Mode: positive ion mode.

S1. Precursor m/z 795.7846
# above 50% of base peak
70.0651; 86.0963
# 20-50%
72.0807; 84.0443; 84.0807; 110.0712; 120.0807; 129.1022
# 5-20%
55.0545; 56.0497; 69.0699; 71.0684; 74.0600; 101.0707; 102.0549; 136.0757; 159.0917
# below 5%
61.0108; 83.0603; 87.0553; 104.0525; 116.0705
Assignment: Fragments with one fitting formula: 159.0917 C10H11N2+, 136.0757 C8H10NO+, 129.1022 C6H13N2O+, 120.0807 C8H10N+, 110.0712 C5H8N3+, 102.0549 C4H8NO2+, 101.0707 C4H9N2O+, 86.0963 C5H12N+, 84.0807 C5H10N+, 84.0443 C4H6NO+, 74.0600 C3H8NO+, 72.0807 C4H10N+, 70.0651 C4H8N+, 69.0699 C5H9+, 56.0497 C3H6N+, 55.0545 C4H7+. Commonly read as 120.0807 (phenylalanine immonium), 110.0712 (histidine immonium), 86.0963 (leucine or isoleucine immonium), though other structures fit. Formula: undetermined. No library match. tR 5.1 min.

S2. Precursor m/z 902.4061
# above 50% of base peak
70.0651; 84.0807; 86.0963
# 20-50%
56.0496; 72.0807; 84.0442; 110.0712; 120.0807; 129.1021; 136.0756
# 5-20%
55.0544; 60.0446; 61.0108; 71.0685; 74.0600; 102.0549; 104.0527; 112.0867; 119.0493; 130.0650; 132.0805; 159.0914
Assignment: Fragments with one fitting formula: 159.0914 C10H11N2+, 136.0756 C8H10NO+, 132.0805 C9H10N+, 130.0650 C9H8N+, 129.1021 C6H13N2O+, 120.0807 C8H10N+, 112.0867 C5H10N3+, 110.0712 C5H8N3+, 102.0549 C4H8NO2+, 86.0963 C5H12N+, 84.0807 C5H10N+, 84.0442 C4H6NO+, 74.0600 C3H8NO+, 72.0807 C4H10N+, 70.0651 C4H8N+, 60.0446 C2H6NO+, 56.0496 C3H6N+, 55.0544 C4H7+. Commonly read as 159.0914 (tryptophan immonium), 136.0756 (tyrosine immonium), 120.0807 (phenylalanine immonium), though other structures fit. Formula: undetermined. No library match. tR 5.0 min.

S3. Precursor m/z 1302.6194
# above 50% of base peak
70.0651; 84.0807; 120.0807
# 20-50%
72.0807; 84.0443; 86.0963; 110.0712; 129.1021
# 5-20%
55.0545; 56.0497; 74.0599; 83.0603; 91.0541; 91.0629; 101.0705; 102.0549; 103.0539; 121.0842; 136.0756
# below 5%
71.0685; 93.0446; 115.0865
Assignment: Fragments with one fitting formula: 136.0756 C8H10NO+, 129.1021 C6H13N2O+, 120.0807 C8H10N+, 110.0712 C5H8N3+, 103.0539 C8H7+, 102.0549 C4H8NO2+, 101.0705 C4H9N2O+, 91.0541 C7H7+, 86.0963 C5H12N+, 84.0807 C5H10N+, 84.0443 C4H6NO+, 83.0603 C4H7N2+, 74.0599 C3H8NO+, 72.0807 C4H10N+, 70.0651 C4H8N+, 56.0497 C3H6N+, 55.0545 C4H7+. Commonly read as 136.0756 (tyrosine immonium), 120.0807 (phenylalanine immonium), 110.0712 (histidine immonium), though other structures fit. Formula: undetermined. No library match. tR 4.9 min.

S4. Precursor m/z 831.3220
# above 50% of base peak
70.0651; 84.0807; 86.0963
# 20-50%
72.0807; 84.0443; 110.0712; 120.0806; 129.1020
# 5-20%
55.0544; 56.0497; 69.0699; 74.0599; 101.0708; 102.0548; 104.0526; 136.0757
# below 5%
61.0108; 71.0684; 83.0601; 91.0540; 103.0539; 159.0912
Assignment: Fragments with one fitting formula: 136.0757 C8H10NO+, 129.1020 C6H13N2O+, 120.0806 C8H10N+, 110.0712 C5H8N3+, 102.0548 C4H8NO2+, 101.0708 C4H9N2O+, 86.0963 C5H12N+, 84.0807 C5H10N+, 84.0443 C4H6NO+, 74.0599 C3H8NO+, 72.0807 C4H10N+, 70.0651 C4H8N+, 69.0699 C5H9+, 56.0497 C3H6N+, 55.0544 C4H7+. Commonly read as 120.0806 (phenylalanine immonium), 110.0712 (histidine immonium), 86.0963 (leucine or isoleucine immonium), though other structures fit. Formula: undetermined. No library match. tR 5.2 min.

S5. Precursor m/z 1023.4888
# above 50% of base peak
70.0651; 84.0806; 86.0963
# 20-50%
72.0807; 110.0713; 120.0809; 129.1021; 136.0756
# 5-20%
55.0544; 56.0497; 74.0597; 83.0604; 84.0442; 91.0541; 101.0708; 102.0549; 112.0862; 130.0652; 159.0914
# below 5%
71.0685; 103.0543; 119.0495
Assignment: Fragments with one fitting formula: 159.0914 C10H11N2+, 136.0756 C8H10NO+, 130.0652 C9H8N+, 129.1021 C6H13N2O+, 120.0809 C8H10N+, 110.0713 C5H8N3+, 102.0549 C4H8NO2+, 101.0708 C4H9N2O+, 91.0541 C7H7+, 86.0963 C5H12N+, 84.0806 C5H10N+, 84.0442 C4H6NO+, 83.0604 C4H7N2+, 74.0597 C3H8NO+, 72.0807 C4H10N+, 70.0651 C4H8N+, 56.0497 C3H6N+, 55.0544 C4H7+. Commonly read as 136.0756 (tyrosine immonium), 120.0809 (phenylalanine immonium), 110.0713 (histidine immonium), though other structures fit. Formula: undetermined. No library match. tR 5.0 min.

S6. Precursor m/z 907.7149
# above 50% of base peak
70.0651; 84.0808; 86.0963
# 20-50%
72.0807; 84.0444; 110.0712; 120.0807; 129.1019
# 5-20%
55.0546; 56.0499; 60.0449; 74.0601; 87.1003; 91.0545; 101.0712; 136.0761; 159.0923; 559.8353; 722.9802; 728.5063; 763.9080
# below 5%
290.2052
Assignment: Fragments with one fitting formula: 136.0761 C8H10NO+, 129.1019 C6H13N2O+, 120.0807 C8H10N+, 110.0712 C5H8N3+, 101.0712 C4H9N2O+, 91.0545 C7H7+, 86.0963 C5H12N+, 84.0808 C5H10N+, 84.0444 C4H6NO+, 74.0601 C3H8NO+, 72.0807 C4H10N+, 70.0651 C4H8N+, 56.0499 C3H6N+, 55.0546 C4H7+. Commonly read as 120.0807 (phenylalanine immonium), 110.0712 (histidine immonium), 86.0963 (leucine or isoleucine immonium), though other structures fit. Formula: undetermined. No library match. tR 5.2 min.

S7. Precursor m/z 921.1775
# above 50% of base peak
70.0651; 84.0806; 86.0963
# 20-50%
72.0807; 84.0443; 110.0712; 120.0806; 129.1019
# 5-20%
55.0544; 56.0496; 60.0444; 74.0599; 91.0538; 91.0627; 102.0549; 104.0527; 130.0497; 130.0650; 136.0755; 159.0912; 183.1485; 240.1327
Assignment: Fragments with one fitting formula: 159.0912 C10H11N2+, 136.0755 C8H10NO+, 130.0650 C9H8N+, 130.0497 C5H8NO3+, 129.1019 C6H13N2O+, 120.0806 C8H10N+, 110.0712 C5H8N3+, 102.0549 C4H8NO2+, 91.0538 C7H7+, 86.0963 C5H12N+, 84.0806 C5H10N+, 84.0443 C4H6NO+, 74.0599 C3H8NO+, 72.0807 C4H10N+, 70.0651 C4H8N+, 60.0444 C2H6NO+, 56.0496 C3H6N+, 55.0544 C4H7+. Commonly read as 136.0755 (tyrosine immonium), 120.0806 (phenylalanine immonium), 110.0712 (histidine immonium), though other structures fit. Formula: undetermined. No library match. tR 5.0 min.

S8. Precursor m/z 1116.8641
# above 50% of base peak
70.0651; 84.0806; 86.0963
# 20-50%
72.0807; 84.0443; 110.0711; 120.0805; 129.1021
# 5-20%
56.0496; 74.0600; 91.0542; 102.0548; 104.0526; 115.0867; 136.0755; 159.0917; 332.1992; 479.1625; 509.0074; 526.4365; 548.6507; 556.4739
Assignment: Fragments with one fitting formula: 159.0917 C10H11N2+, 136.0755 C8H10NO+, 129.1021 C6H13N2O+, 120.0805 C8H10N+, 115.0867 C5H11N2O+, 110.0711 C5H8N3+, 102.0548 C4H8NO2+, 91.0542 C7H7+, 86.0963 C5H12N+, 84.0806 C5H10N+, 84.0443 C4H6NO+, 74.0600 C3H8NO+, 72.0807 C4H10N+, 70.0651 C4H8N+, 56.0496 C3H6N+. Commonly read as 120.0805 (phenylalanine immonium), 110.0711 (histidine immonium), 86.0963 (leucine or isoleucine immonium), though other structures fit. Formula: undetermined. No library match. tR 5.0 min.

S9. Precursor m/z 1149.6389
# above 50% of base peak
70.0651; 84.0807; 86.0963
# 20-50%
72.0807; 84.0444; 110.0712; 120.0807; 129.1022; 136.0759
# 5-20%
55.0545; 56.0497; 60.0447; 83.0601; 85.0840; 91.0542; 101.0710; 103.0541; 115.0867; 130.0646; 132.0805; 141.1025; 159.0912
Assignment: Fragments with one fitting formula: 159.0912 C10H11N2+, 141.1025 C7H13N2O+, 136.0759 C8H10NO+, 132.0805 C9H10N+, 130.0646 C9H8N+, 129.1022 C6H13N2O+, 120.0807 C8H10N+, 115.0867 C5H11N2O+, 110.0712 C5H8N3+, 103.0541 C8H7+, 101.0710 C4H9N2O+, 91.0542 C7H7+, 86.0963 C5H12N+, 84.0807 C5H10N+, 84.0444 C4H6NO+, 83.0601 C4H7N2+, 72.0807 C4H10N+, 70.0651 C4H8N+, 60.0447 C2H6NO+, 56.0497 C3H6N+, 55.0545 C4H7+. Commonly read as 136.0759 (tyrosine immonium), 120.0807 (phenylalanine immonium), 110.0712 (histidine immonium), though other structures fit. Formula: undetermined. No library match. tR 5.0 min.

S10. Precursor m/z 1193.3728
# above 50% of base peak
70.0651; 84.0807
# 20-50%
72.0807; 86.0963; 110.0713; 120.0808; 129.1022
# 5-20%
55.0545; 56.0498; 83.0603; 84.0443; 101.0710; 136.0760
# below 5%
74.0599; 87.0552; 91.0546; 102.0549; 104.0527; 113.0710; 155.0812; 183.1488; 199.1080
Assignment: Fragments with one fitting formula: 136.0760 C8H10NO+, 129.1022 C6H13N2O+, 120.0808 C8H10N+, 110.0713 C5H8N3+, 101.0710 C4H9N2O+, 86.0963 C5H12N+, 84.0807 C5H10N+, 84.0443 C4H6NO+, 83.0603 C4H7N2+, 72.0807 C4H10N+, 70.0651 C4H8N+, 56.0498 C3H6N+, 55.0545 C4H7+. Commonly read as 120.0808 (phenylalanine immonium), 110.0713 (histidine immonium), 86.0963 (leucine or isoleucine immonium), though other structures fit. Formula: undetermined. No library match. tR 5.1 min.

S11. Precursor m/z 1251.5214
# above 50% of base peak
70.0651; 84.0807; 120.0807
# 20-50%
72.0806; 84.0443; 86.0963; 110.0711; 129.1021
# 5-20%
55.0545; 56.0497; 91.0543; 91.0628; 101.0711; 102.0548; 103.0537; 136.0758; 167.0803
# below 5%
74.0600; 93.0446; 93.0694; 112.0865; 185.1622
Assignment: Fragments with one fitting formula: 136.0758 C8H10NO+, 129.1021 C6H13N2O+, 120.0807 C8H10N+, 110.0711 C5H8N3+, 103.0537 C8H7+, 102.0548 C4H8NO2+, 101.0711 C4H9N2O+, 91.0543 C7H7+, 86.0963 C5H12N+, 84.0807 C5H10N+, 84.0443 C4H6NO+, 72.0806 C4H10N+, 70.0651 C4H8N+, 56.0497 C3H6N+, 55.0545 C4H7+. Commonly read as 136.0758 (tyrosine immonium), 120.0807 (phenylalanine immonium), 110.0711 (histidine immonium), though other structures fit. Formula: undetermined. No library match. tR 5.0 min.

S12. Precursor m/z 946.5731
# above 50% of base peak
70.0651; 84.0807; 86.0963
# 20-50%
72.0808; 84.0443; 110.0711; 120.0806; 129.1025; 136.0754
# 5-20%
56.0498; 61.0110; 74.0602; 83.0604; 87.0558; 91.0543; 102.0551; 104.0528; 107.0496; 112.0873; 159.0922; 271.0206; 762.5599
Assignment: Fragments with one fitting formula: 136.0754 C8H10NO+, 129.1025 C6H13N2O+, 120.0806 C8H10N+, 112.0873 C5H10N3+, 110.0711 C5H8N3+, 107.0496 C7H7O+, 102.0551 C4H8NO2+, 91.0543 C7H7+, 87.0558 C3H7N2O+, 86.0963 C5H12N+, 84.0807 C5H10N+, 84.0443 C4H6NO+, 83.0604 C4H7N2+, 74.0602 C3H8NO+, 72.0808 C4H10N+, 70.0651 C4H8N+, 56.0498 C3H6N+. Commonly read as 136.0754 (tyrosine immonium), 120.0806 (phenylalanine immonium), 110.0711 (histidine immonium), though other structures fit. Formula: undetermined. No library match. tR 5.0 min.

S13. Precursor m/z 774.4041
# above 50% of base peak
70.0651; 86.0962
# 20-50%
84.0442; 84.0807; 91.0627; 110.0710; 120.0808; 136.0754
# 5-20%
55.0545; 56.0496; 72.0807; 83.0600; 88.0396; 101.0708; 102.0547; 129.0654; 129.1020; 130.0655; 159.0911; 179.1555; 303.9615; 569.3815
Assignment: Fragments with one fitting formula: 159.0911 C10H11N2+, 136.0754 C8H10NO+, 130.0655 C9H8N+, 129.1020 C6H13N2O+, 129.0654 C5H9N2O2+, 120.0808 C8H10N+, 110.0710 C5H8N3+, 102.0547 C4H8NO2+, 101.0708 C4H9N2O+, 88.0396 C3H6NO2+, 86.0962 C5H12N+, 84.0807 C5H10N+, 84.0442 C4H6NO+, 83.0600 C4H7N2+, 72.0807 C4H10N+, 70.0651 C4H8N+, 56.0496 C3H6N+, 55.0545 C4H7+. Commonly read as 159.0911 (tryptophan immonium), 136.0754 (tyrosine immonium), 120.0808 (phenylalanine immonium), though other structures fit. Formula: undetermined. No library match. tR 5.1 min.

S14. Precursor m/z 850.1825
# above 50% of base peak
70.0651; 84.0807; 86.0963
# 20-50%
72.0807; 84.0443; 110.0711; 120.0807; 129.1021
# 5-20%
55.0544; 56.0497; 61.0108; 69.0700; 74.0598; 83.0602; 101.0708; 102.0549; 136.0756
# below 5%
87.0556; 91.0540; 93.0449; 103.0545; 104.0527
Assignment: Fragments with one fitting formula: 136.0756 C8H10NO+, 129.1021 C6H13N2O+, 120.0807 C8H10N+, 110.0711 C5H8N3+, 102.0549 C4H8NO2+, 101.0708 C4H9N2O+, 86.0963 C5H12N+, 84.0807 C5H10N+, 84.0443 C4H6NO+, 83.0602 C4H7N2+, 74.0598 C3H8NO+, 72.0807 C4H10N+, 70.0651 C4H8N+, 69.0700 C5H9+, 56.0497 C3H6N+, 55.0544 C4H7+. Commonly read as 120.0807 (phenylalanine immonium), 110.0711 (histidine immonium), 86.0963 (leucine or isoleucine immonium), though other structures fit. Formula: undetermined. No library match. tR 5.2 min.

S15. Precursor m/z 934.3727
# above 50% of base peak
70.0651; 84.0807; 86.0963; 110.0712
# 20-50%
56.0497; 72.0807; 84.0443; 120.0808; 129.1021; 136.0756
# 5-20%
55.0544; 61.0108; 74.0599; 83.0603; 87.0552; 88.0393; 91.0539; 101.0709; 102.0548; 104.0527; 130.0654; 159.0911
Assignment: Fragments with one fitting formula: 159.0911 C10H11N2+, 136.0756 C8H10NO+, 130.0654 C9H8N+, 129.1021 C6H13N2O+, 120.0808 C8H10N+, 110.0712 C5H8N3+, 102.0548 C4H8NO2+, 101.0709 C4H9N2O+, 91.0539 C7H7+, 88.0393 C3H6NO2+, 87.0552 C3H7N2O+, 86.0963 C5H12N+, 84.0807 C5H10N+, 84.0443 C4H6NO+, 83.0603 C4H7N2+, 74.0599 C3H8NO+, 72.0807 C4H10N+, 70.0651 C4H8N+, 56.0497 C3H6N+, 55.0544 C4H7+. Commonly read as 136.0756 (tyrosine immonium), 120.0808 (phenylalanine immonium), 110.0712 (histidine immonium), though other structures fit. Formula: undetermined. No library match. tR 5.2 min.

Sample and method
Species: Mus musculus
Mass spectrometer: Q Exactive
Study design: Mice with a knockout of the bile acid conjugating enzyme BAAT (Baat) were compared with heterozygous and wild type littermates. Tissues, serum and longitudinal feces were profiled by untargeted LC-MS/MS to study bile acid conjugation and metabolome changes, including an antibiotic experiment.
Extract: 70% methanol
Material: ileum
Data set: BAAT knockout mouse metabolome
Accession: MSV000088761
